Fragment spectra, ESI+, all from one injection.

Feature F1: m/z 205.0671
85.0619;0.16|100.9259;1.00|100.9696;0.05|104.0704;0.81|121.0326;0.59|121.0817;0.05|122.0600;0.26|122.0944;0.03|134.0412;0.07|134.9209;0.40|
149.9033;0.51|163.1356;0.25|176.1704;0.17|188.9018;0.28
Not annotated. Elutes at 6.2 min.

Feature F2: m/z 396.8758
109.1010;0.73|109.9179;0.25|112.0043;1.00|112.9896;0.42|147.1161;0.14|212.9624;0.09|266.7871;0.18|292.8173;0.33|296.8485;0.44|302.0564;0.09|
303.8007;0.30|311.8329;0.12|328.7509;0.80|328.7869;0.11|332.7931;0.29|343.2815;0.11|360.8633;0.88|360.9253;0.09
Likely inorganic or metal-containing ion. (p = 0.65). Elutes at 6.2 min.

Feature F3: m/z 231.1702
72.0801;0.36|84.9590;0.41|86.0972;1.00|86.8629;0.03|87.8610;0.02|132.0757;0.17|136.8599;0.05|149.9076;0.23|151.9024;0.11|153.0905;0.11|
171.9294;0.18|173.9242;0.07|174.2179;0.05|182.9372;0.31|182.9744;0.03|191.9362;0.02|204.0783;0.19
Likely formula C11H22N2O3 ([M+H]+, ion C11H23N2O3+). Some main peaks are unassigned, so the spectrum may be mixed. Elutes at 6.0 min.

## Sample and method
Sample origin: Homo sapiens
MS platform: 6540 Q-TOF LC/MS
Material: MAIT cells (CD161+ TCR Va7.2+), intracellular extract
Treatment: IL-12/IL-18 plus anti-CD3/CD28
Time: 16 h
Project: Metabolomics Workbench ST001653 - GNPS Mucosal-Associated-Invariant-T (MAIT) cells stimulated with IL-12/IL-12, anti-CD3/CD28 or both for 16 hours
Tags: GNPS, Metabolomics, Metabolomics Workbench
